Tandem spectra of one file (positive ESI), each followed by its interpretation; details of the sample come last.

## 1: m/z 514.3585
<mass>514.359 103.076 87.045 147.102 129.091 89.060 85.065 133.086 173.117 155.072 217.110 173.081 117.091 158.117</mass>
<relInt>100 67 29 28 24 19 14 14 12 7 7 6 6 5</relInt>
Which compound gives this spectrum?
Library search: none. No confident formula. Low-mass fragments fit 89.060 C4H9O2+, 87.045 C4H7O2+. Commonly read as 89.060 (polyethylene glycol unit), though other structures fit. tR 3.4 min.

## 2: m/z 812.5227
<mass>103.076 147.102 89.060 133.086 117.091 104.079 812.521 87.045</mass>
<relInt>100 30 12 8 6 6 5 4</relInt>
<annotation>"C5H11O2+" "C7H15O3+" "C4H9O2+" "C6H13O3+" "C6H13O2+" "" "precursor" ""</annotation>
Best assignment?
[M+NH4]+ of C36H74O18; best candidate, uncertain: COCCOCCOCCOCCOCCOCCOCCOCCOCCOCCOCCOCCOCCOCCOCCOCCOCCOC. Class: Organooxygen compounds. tR 3.4 min.
Chance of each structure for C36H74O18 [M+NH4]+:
COCCOCCOCCOCCOCCOCCOCCOCCOCCOCCOCCOCCOCCOCCOCCOCCOCCOC: 58%
COCCOCCOCCOCCOCCOCC(COCCOCCOCCOCCOCCOC)OCCOCCOCCOCCOCCOC: 5%
something else: 37%

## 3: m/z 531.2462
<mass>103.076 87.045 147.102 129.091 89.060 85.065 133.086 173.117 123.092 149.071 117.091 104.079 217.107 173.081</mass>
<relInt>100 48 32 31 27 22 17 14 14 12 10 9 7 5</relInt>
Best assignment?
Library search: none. Candidate ion formulas, none certain: C26H35N4O8+ 0.09. Low-mass fragments fit 123.092 C7H11N2+, 89.060 C4H9O2+, 87.045 C4H7O2+. Commonly read as 89.060 (polyethylene glycol unit), though other structures fit. tR 3.5 min.

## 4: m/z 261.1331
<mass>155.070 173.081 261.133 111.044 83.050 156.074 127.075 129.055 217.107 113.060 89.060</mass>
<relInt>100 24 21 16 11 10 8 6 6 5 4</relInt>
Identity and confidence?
Likely magnesium adduct ion: MgC12H19N3O2+. tR 3.5 min.

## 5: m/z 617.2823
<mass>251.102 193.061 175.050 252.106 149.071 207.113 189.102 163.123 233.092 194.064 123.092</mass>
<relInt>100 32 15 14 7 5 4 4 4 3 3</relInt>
<annotation>"C12H15N2O4+" "C9H9N2O3+" "C9H7N2O2+" "" "C8H9N2O+" "C11H15N2O2+" "C11H13N2O+" "" "" "" ""</annotation>
Best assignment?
Ion formula probably C30H41N4O10+. Class: Benzene and substituted derivatives. tR 3.5 min.

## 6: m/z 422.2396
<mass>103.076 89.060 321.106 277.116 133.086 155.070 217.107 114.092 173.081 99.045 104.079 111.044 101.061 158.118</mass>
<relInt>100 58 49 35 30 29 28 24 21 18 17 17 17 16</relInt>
<annotation>"C5H11O2+" "C4H9O2+" "" "" "C6H13O3+" "" "C10H17O5+" "" "" "C5H7O2+" "" "C6H7O2+" "C5H9O2+" "C8H16NO2+"</annotation>
What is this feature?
Ion formula probably C19H36NO9+. tR 3.5 min.

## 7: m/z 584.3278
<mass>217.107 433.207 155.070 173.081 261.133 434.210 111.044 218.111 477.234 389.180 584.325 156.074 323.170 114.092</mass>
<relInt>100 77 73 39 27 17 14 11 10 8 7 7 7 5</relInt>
<annotation>"C10H17O5+" "" "" "" "C12H21O6+" "" "C6H7O2+" "" "" "" "precursor" "" "C14H27O8+" ""</annotation>
Annotation?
Likely formula C26H46O13 ([M+NH4]+, ion C26H50NO13+). tR 3.5 min.
Chance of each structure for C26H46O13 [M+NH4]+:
CCOCCOCCOC(=O)CCCCC(=O)OCCOCCOC(=O)CCCCC(=O)OCCOCCO (in silico): 12%
something else: 88%

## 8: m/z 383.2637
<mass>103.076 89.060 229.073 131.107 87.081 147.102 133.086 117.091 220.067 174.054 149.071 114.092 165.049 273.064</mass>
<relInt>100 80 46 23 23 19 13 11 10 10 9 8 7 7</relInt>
<annotation>"C5H11O2+" "C4H9O2+" "" "C7H15O2+" "C5H11O+" "C7H15O3+" "C6H13O3+" "C6H13O2+" "" "" "" "" "" ""</annotation>
What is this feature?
[M+H]+ of C18H38O8; best candidate, uncertain: CCCOCCOCCOCCOCCOCCOCCOCCOC. Class: Organooxygen compounds. tR 3.5 min.
Chance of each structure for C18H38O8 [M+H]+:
CCCOCCOCCOCCOCCOCCOCCOCCOC: 50%
COCCOCCOCCOCCOCCOCCOCCOC(C)C: 13%
something else: 37%

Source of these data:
Sample origin: Homo sapiens
Instrument: Q Exactive
Study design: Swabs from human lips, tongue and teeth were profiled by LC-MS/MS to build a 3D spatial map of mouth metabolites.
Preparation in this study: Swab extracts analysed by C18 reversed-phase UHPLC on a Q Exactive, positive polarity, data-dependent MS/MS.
Method: C18 RP-UHPLC, Q Exactive, positive mode
Material: mouth swab
Project: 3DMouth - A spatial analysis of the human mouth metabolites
